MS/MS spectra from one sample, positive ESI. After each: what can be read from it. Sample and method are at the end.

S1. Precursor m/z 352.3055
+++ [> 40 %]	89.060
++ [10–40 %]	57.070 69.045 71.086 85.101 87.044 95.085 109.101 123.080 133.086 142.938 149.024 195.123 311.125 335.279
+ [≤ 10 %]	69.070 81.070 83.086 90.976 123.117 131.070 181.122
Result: Tentatively 2-[2-[2-(2-decoxyethoxy)ethoxy]ethoxy]ethanol, CCCCCCCCCCOCCOCCOCCOCCO or a related isomer (C18H38O5, [M+NH4]+). Class: Organooxygen compounds. Estimated probability 0.51. Eluted at 156 s.
Fragment ions: 335.279: C18H39O5+ (NH3 lost); 195.123: C8H19O5+; 181.122: C11H17O2+; 131.070: C6H11O3+; 123.117: C9H15+; 123.080: C8H11O+; 109.101: C8H13+; 95.085: C7H11+; 87.044: C4H7O2+; 85.101: C6H13+; 83.086: C6H11+; 81.070: C6H9+; 71.086: C5H11+; 69.070: C5H9+; 57.070: C4H9+
Candidates for C18H38O5 [M+NH4]+, with the chance of each: 2-[2-[2-(2-decoxyethoxy)ethoxy]ethoxy]ethanol, CCCCCCCCCCOCCOCCOCCOCCO: 0.33; 2-[2-[2-[2-(8-methylnonoxy)ethoxy]ethoxy]ethoxy]ethanol, CC(C)CCCCCCCOCCOCCOCCOCCO: 0.04; other: 0.63

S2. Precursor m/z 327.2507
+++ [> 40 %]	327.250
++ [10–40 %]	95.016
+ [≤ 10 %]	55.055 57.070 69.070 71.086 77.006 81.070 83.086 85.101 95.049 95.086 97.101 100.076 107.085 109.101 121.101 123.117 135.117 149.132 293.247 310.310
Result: Tentative composition C17H36NaO4+. Another ion of the same compound would help confirm this. Eluted at 158 s.

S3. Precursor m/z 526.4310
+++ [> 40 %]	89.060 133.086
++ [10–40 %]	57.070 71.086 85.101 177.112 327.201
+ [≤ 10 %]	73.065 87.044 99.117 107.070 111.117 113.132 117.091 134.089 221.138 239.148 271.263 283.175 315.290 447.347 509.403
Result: Tentatively CCCCCCCCCCCCCOCCOCCOCCOCCOCCOCCOCCO or a related isomer (C27H56O8, [M+NH4]+). Class: Organooxygen compounds. Estimated probability 0.69. Eluted at 163 s.
Fragment ions: 509.403: C27H57O8+ (NH3 lost); 327.201: C14H31O8+; 85.101: C6H13+; 71.086: C5H11+; 57.070: C4H9+
Candidates for C27H56O8 [M+NH4]+, with the chance of each: CCCCCCCCCCCCCOCCOCCOCCOCCOCCOCCOCCO: 0.69; CC(C)CCCCCCCCCCOCCOCCOCCOCCOCCOCCOCCO: 0.04; other: 0.27

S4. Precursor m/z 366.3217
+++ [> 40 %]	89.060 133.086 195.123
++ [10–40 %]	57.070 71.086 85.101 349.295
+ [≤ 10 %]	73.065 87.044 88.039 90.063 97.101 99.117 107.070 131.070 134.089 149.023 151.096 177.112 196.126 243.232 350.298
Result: Tentatively 2-[2-[2-(2-undecoxyethoxy)ethoxy]ethoxy]ethanol, CCCCCCCCCCCOCCOCCOCCOCCO or a related isomer (C19H40O5, [M+NH4]+). Class: Organooxygen compounds. Estimated probability 0.52. Eluted at 158 s.
Fragment ions: 349.295: C19H41O5+ (NH3 lost); 195.123: C8H19O5+; 151.096: C6H15O4+; 107.070: C4H11O3+; 85.101: C6H13+; 71.086: C5H11+; 57.070: C4H9+
Candidates for C19H40O5 [M+NH4]+, with the chance of each: 2-[2-[2-(2-undecoxyethoxy)ethoxy]ethoxy]ethanol, CCCCCCCCCCCOCCOCCOCCOCCO: 0.31; 2-[2-[2-[2-(9-methyldecoxy)ethoxy]ethoxy]ethoxy]ethanol, CC(C)CCCCCCCCOCCOCCOCCOCCO: 0.04; other: 0.65

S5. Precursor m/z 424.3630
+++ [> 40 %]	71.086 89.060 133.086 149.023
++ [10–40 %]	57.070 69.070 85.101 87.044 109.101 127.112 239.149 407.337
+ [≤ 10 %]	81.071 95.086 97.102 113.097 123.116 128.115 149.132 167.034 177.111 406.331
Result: Tentatively Laureth-5, CCCCCCCCCCCCOCCOCCOCCOCCOCCO or a related isomer (C22H46O6, [M+NH4]+). Class: Organooxygen compounds. Estimated probability 0.58. Eluted at 163 s.
Fragment ions: 407.337: C22H47O6+ (NH3 lost); 239.149: C10H23O6+; 149.132: C11H17+; 127.112: C8H15O+; 123.116: C9H15+; 113.097: C7H13O+; 109.101: C8H13+; 97.102: C7H13+; 95.086: C7H11+; 87.044: C4H7O2+; 85.101: C6H13+; 81.071: C6H9+; 71.086: C5H11+; 69.070: C5H9+; 57.070: C4H9+
Candidates for C22H46O6 [M+NH4]+, with the chance of each: Laureth-5, CCCCCCCCCCCCOCCOCCOCCOCCOCCO: 0.58; CCCCCC(C)CCCCCOCCOCCOCCOCCOCCO: 0.07; CCCCCCCCC(C)CCOCCOCCOCCOCCOCCO: 0.06; CCCCCCC(C)CCCCOCCOCCOCCOCCOCCO: 0.03; other: 0.26

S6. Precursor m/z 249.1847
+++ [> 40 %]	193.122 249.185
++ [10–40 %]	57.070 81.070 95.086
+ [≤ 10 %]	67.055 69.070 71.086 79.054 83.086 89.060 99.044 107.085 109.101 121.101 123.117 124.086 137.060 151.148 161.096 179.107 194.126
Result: C16H25O2+; most likely C16H24O2 as [M+H]+. No structure assigned. Estimated probability 0.82. Eluted at 154 s.
Fragment ions: 249.185: precursor; 193.122: C12H17O2+ (C4H8 lost); 151.148: C11H19+ (C5H6O2 lost); 137.060: C8H9O2+; 123.117: C9H15+; 109.101: C8H13+; 99.044: C5H7O2+; 95.086: C7H11+; 83.086: C6H11+; 81.070: C6H9+; 71.086: C5H11+; 69.070: C5H9+; 67.055: C5H7+; 57.070: C4H9+
Candidates for C16H24O2 [M+H]+, with the chance of each: 3',5'-Bis(tert-butyl)-4'-hydroxyacetophenone, CC(=O)c1cc(C(C)(C)C)c(O)c(C(C)(C)C)c1: 0.21; 1-(3,5-ditert-butyl-2-hydroxyphenyl)ethanone, CC(=O)c1cc(C(C)(C)C)cc(C(C)(C)C)c1O: 0.05; other: 0.74

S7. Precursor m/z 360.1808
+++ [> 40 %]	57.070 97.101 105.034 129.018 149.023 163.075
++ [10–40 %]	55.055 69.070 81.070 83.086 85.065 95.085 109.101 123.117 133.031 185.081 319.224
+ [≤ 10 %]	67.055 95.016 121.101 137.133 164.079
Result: C20H26NO5+; most likely C20H22O5 as [M+NH4]+. No structure assigned. Class: Benzene and substituted derivatives. This scan alone may not settle the call. Estimated probability 0.83. Eluted at 157 s.
Fragment ions: 185.081: C9H13O4+; 163.075: C10H11O2+; 149.023: C8H5O3+; 137.133: C10H17+; 129.018: C5H5O4+; 123.117: C9H15+; 121.101: C9H13+; 109.101: C8H13+; 105.034: C7H5O+; 97.101: C7H13+; 95.085: C7H11+; 85.065: C5H9O+; 83.086: C6H11+; 81.070: C6H9+; 69.070: C5H9+; 67.055: C5H7+; 57.070: C4H9+; 55.055: C4H7+
Candidates for C20H22O5 [M+NH4]+, with the chance of each: Di(propylene glycol) dibenzoate, CC(COCC(C)OC(=O)c1ccccc1)OC(=O)c1ccccc1: 0.27; 2-(2-benzoyloxypropoxy)propyl benzoate, CC(COC(=O)c1ccccc1)OCC(C)OC(=O)c1ccccc1: 0.11; 3-(3-benzoyloxypropoxy)propyl benzoate, O=C(OCCCOCCCOC(=O)c1ccccc1)c1ccccc1: 0.07; 2-(1-benzoyloxypropan-2-yloxy)propyl benzoate, CC(COC(=O)c1ccccc1)OC(C)COC(=O)c1ccccc1: 0.06; other: 0.49

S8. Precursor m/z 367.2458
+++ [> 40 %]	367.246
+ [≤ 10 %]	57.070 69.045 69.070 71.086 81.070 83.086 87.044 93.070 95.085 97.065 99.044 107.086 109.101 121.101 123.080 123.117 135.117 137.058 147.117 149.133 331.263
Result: Tentative composition C21H35O5+. Estimated probability 0.59. Eluted at 149 s.
Fragment ions: 367.246: precursor; 149.133: C11H17+; 147.117: C11H15+; 135.117: C10H15+; 123.117: C9H15+; 123.080: C8H11O+; 121.101: C9H13+; 109.101: C8H13+; 107.086: C8H11+; 99.044: C5H7O2+; 97.065: C6H9O+; 95.085: C7H11+; 93.070: C7H9+; 87.044: C4H7O2+; 83.086: C6H11+; 81.070: C6H9+; 71.086: C5H11+; 69.070: C5H9+; 57.070: C4H9+

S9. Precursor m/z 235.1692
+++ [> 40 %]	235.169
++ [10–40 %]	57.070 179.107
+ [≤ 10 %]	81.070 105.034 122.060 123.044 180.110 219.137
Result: Tentatively 3,5-Ditert-butyl-4-hydroxybenzaldehyde, CC(C)(C)c1cc(C=O)cc(C(C)(C)C)c1O or a related isomer (C15H22O2, [M+H]+). Estimated probability 0.59. Eluted at 152 s.
Fragment ions: 235.169: precursor; 179.107: C11H15O2+ (C4H8 lost); 123.044: C7H7O2+; 57.070: C4H9+
Candidates for C15H22O2 [M+H]+, with the chance of each: 3,5-Ditert-butyl-4-hydroxybenzaldehyde, CC(C)(C)c1cc(C=O)cc(C(C)(C)C)c1O: 0.44; 3,5-Di-tert-butylsalicylaldehyde, CC(C)(C)c1cc(C=O)c(O)c(C(C)(C)C)c1: 0.06; other: 0.50

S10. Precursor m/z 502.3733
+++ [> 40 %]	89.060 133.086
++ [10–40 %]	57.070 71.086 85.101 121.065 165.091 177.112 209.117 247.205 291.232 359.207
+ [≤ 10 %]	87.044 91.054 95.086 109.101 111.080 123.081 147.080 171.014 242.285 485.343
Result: Tentatively CCCCCCCCCc1ccc(OCCOCCOCCOCCOCCOCCO)cc1 or a related isomer (C27H48O7, [M+NH4]+). Class: Benzene and substituted derivatives. Estimated probability 0.51. Eluted at 159 s.
Fragment ions: 359.207: C18H31O7+; 247.205: C17H27O+; 242.285: C16H36N+; 209.117: C12H17O3+; 165.091: C10H13O2+; 147.080: C10H11O+; 123.081: C8H11O+; 121.065: C8H9O+; 111.080: C7H11O+; 109.101: C8H13+; 95.086: C7H11+; 91.054: C7H7+; 87.044: C4H7O2+; 85.101: C6H13+; 71.086: C5H11+; 57.070: C4H9+
Candidates for C27H48O7 [M+NH4]+, with the chance of each: CCCCCCC(C)(C)c1ccc(OCCOCCOCCOCCOCCOCCO)cc1: 0.21; CCCCCCCCCc1ccc(OCCOCCOCCOCCOCCOCCO)cc1: 0.14; other: 0.65

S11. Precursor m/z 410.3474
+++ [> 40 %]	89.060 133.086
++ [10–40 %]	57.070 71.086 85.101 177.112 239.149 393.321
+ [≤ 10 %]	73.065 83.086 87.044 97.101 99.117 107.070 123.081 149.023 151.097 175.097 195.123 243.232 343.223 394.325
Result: Tentatively 2-[2-[2-[2-(2-undecoxyethoxy)ethoxy]ethoxy]ethoxy]ethanol, CCCCCCCCCCCOCCOCCOCCOCCOCCO or a related isomer (C21H44O6, [M+NH4]+). Class: Organooxygen compounds. Estimated probability 0.53. Eluted at 158 s.
Fragment ions: 393.321: C21H45O6+ (NH3 lost); 239.149: C10H23O6+; 195.123: C8H19O5+; 175.097: C8H15O4+; 151.097: C6H15O4+; 87.044: C4H7O2+; 85.101: C6H13+; 71.086: C5H11+; 57.070: C4H9+
Candidates for C21H44O6 [M+NH4]+, with the chance of each: 2-[2-[2-[2-(2-undecoxyethoxy)ethoxy]ethoxy]ethoxy]ethanol, CCCCCCCCCCCOCCOCCOCCOCCOCCO: 0.34; CC(C)CCCCCCCCOCCOCCOCCOCCOCCO: 0.06; CCCCCCCC(C)CCOCCOCCOCCOCCOCCO: 0.05; CCC(C)CCCCCCCOCCOCCOCCOCCOCCO: 0.05; other: 0.50

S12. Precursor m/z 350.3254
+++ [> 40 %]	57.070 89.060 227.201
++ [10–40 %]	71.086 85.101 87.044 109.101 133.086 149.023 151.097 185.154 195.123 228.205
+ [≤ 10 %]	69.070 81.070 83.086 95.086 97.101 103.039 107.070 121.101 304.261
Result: Tentative composition C19H44NO4+. Estimated probability 0.58. Eluted at 159 s.
Fragment ions: 185.154: C11H21O2+; 151.097: C6H15O4+; 121.101: C9H13+; 109.101: C8H13+; 107.070: C4H11O3+; 103.039: C4H7O3+; 97.101: C7H13+; 95.086: C7H11+; 87.044: C4H7O2+; 85.101: C6H13+; 83.086: C6H11+; 81.070: C6H9+; 71.086: C5H11+; 69.070: C5H9+; 57.070: C4H9+
Candidates for C19H40O4 [M+NH4]+, with the chance of each: 2-[2-(2-tridecoxyethoxy)ethoxy]ethanol, CCCCCCCCCCCCCOCCOCCOCCO: 0.43; other: 0.57

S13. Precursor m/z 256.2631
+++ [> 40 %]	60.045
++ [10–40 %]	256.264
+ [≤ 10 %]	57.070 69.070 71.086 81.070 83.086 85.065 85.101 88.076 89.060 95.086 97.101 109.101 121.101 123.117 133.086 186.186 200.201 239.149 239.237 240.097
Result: Likely N-tetradecylacetamide, CCCCCCCCCCCCCCNC(C)=O or a close isomer (C16H33NO, [M+H]+). Estimated probability 0.71. Eluted at 162 s.
Fragment ions: 256.264: precursor; 95.086: C7H11+; 88.076: C4H10NO+; 85.101: C6H13+; 71.086: C5H11+; 60.045: C2H6NO+; 57.070: C4H9+
Candidates for C16H33NO [M+H]+, with the chance of each: N-tetradecylacetamide, CCCCCCCCCCCCCCNC(C)=O: 0.71; other: 0.29

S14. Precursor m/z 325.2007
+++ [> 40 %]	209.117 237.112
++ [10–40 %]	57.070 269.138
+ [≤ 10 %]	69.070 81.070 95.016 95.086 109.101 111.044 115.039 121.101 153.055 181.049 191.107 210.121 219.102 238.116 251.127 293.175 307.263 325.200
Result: C18H29O5+; most likely C18H28O5 as [M+H]+. No structure assigned. Estimated probability 0.81. Eluted at 151 s.
Fragment ions: 325.200: precursor; 293.175: C17H25O4+ (CH4O lost); 269.138: C14H21O5+ (C4H8 lost); 237.112: C13H17O4+ (C5H12O lost); 209.117: C12H17O3+; 191.107: C12H15O2+; 181.049: C9H9O4+; 153.055: C8H9O3+; 115.039: C5H7O3+; 111.044: C6H7O2+; 109.101: C8H13+; 95.086: C7H11+; 81.070: C6H9+; 57.070: C4H9+

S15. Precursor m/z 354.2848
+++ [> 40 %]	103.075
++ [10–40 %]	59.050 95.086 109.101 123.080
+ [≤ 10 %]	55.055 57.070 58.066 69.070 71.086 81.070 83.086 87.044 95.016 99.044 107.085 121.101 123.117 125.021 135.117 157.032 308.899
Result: C17H40NO6+; most likely C17H36O6 as [M+NH4]+. No structure assigned. Class: Organooxygen compounds. This scan alone may not settle the call. Estimated probability 0.79. Eluted at 151 s.
Fragment ions: 135.117: C10H15+; 123.117: C9H15+; 123.080: C8H11O+; 121.101: C9H13+; 109.101: C8H13+; 107.085: C8H11+; 103.075: C5H11O2+; 95.086: C7H11+; 87.044: C4H7O2+; 83.086: C6H11+; 81.070: C6H9+; 71.086: C5H11+; 69.070: C5H9+; 59.050: C3H7O+; 57.070: C4H9+
Candidates for C17H36O6 [M+NH4]+, with the chance of each: CCCCCCOCCOCCOCCOCCOCCOC: 0.11; other: 0.89

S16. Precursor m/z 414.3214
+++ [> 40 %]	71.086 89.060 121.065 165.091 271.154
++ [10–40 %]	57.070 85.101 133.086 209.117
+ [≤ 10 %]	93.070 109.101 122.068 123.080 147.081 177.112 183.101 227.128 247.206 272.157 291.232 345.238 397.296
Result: Tentatively nonoxynol 4, CCCCCCCCCc1ccc(OCCOCCOCCOCCO)cc1 or a related isomer (C23H40O5, [M+NH4]+). Estimated probability 0.51. Eluted at 158 s.
Fragment ions: 397.296: C23H41O5+ (NH3 lost); 271.154: C14H23O5+; 209.117: C12H17O3+; 183.101: C10H15O3+; 165.091: C10H13O2+; 147.081: C10H11O+; 123.080: C8H11O+; 121.065: C8H9O+; 93.070: C7H9+; 85.101: C6H13+; 71.086: C5H11+; 57.070: C4H9+
Candidates for C23H40O5 [M+NH4]+, with the chance of each: CCCCCCC(C)(C)c1ccc(OCCOCCOCCOCCO)cc1: 0.30; nonoxynol 4, CCCCCCCCCc1ccc(OCCOCCOCCOCCO)cc1: 0.19; other: 0.51

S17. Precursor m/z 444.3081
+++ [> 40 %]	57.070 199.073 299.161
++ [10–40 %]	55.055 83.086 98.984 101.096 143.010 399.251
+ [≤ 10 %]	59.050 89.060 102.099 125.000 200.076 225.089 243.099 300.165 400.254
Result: C20H47NO7P+; most likely C20H43O7P as [M+NH4]+. No structure assigned. Class: Organic phosphoric acids and derivatives. Estimated probability 0.88. Eluted at 154 s.
Fragment ions: 399.251: C18H40O7P+ (C2H7N lost); 299.161: C12H28O6P+; 199.073: C6H16O5P+; 143.010: C2H8O5P+; 125.000: C2H6O4P+; 101.096: C6H13O+; 98.984: H4O4P+; 83.086: C6H11+; 59.050: C3H7O+; 57.070: C4H9+; 55.055: C4H7+

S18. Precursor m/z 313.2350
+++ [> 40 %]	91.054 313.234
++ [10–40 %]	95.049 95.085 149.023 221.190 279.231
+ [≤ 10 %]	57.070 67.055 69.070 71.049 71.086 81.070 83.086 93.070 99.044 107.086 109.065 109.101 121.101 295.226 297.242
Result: Tentative composition C16H34NaO4+. Estimated probability 0.80. Eluted at 155 s.
Fragment ions: 313.234: precursor; 295.226: C16H32NaO3+ (H2O lost); 221.190: C15H25O+ (CH9NaO3 lost); 121.101: C9H13+; 109.101: C8H13+; 109.065: C7H9O+; 107.086: C8H11+; 99.044: C5H7O2+; 95.085: C7H11+; 95.049: C6H7O+; 93.070: C7H9+; 91.054: C7H7+; 83.086: C6H11+; 81.070: C6H9+; 71.086: C5H11+; 71.049: C4H7O+; 69.070: C5H9+; 67.055: C5H7+; 57.070: C4H9+

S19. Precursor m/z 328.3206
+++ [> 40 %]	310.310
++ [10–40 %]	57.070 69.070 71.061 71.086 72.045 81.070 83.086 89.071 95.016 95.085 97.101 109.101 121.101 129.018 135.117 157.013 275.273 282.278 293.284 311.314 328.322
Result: C20H42NO2+; most likely C20H41NO2 as [M+H]+. No structure assigned. Estimated probability 0.84. Eluted at 160 s.
Fragment ions: 328.322: precursor; 310.310: C20H40NO+ (H2O lost); 293.284: C20H37O+ (H2O + NH3 lost); 282.278: C18H36NO+ (C2H6O lost); 275.273: C20H35+ (2 H2O + NH3 lost); 135.117: C10H15+; 121.101: C9H13+; 109.101: C8H13+; 97.101: C7H13+; 95.085: C7H11+; 83.086: C6H11+; 81.070: C6H9+; 72.045: C3H6NO+; 71.086: C5H11+; 69.070: C5H9+; 57.070: C4H9+

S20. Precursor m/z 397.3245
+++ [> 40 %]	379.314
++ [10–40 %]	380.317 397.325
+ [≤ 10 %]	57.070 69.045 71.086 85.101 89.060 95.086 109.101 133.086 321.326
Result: Mass differences fit H2O to 379.314. Formula candidates: C23H45N2OS+ 0.17. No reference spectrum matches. Eluted at 151 s.

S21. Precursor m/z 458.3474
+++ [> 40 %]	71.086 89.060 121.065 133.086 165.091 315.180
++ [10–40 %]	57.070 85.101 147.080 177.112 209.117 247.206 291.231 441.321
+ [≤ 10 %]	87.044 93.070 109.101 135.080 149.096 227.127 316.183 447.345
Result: Tentatively CCCCCCCCCc1ccc(OCCOCCOCCOCCOCCO)cc1 or a related isomer (C25H44O6, [M+NH4]+). Class: Benzene and substituted derivatives. Estimated probability 0.51. Eluted at 159 s.
Fragment ions: 441.321: C25H45O6+ (NH3 lost); 315.180: C16H27O6+; 247.206: C17H27O+; 227.127: C12H19O4+; 209.117: C12H17O3+; 165.091: C10H13O2+; 149.096: C10H13O+; 147.080: C10H11O+; 135.080: C9H11O+; 121.065: C8H9O+; 109.101: C8H13+; 93.070: C7H9+; 87.044: C4H7O2+; 85.101: C6H13+; 71.086: C5H11+; 57.070: C4H9+
Candidates for C25H44O6 [M+NH4]+, with the chance of each: CCCCCCC(C)(C)c1ccc(OCCOCCOCCOCCOCCO)cc1: 0.28; CCCCCCCCCc1ccc(OCCOCCOCCOCCOCCO)cc1: 0.14; other: 0.58

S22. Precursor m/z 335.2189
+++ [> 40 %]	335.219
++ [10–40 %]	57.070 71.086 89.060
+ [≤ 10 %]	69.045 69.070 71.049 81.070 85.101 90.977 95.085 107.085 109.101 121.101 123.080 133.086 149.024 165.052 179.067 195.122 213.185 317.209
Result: Mass differences fit H2O to 317.209. Formula candidates: C15H31N2O6+ 0.76; C18H32NaO4+ 0.11. If right, neutral C15H30N2O6, [M+H]+. Assuming C15H31N2O6+: main product ions: 317.209 C15H29N2O5+, 213.185 C13H25O2+, 195.122 C8H19O5+, 179.067 C5H11N2O5+, 149.024 C8H5O3+, 133.086 C6H13O3+, 123.080 C8H11O+, 121.101 C9H13+, 109.101 C8H13+, 107.085 C8H11+, 95.085 C7H11+, 89.060 C4H9O2+, 85.101 C6H13+, 81.070 C6H9+, 71.086 C5H11+, 71.049 C4H7O+, 69.070 C5H9+, 69.045 C3H5N2+, 57.070 C4H9+. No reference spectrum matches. Eluted at 153 s.
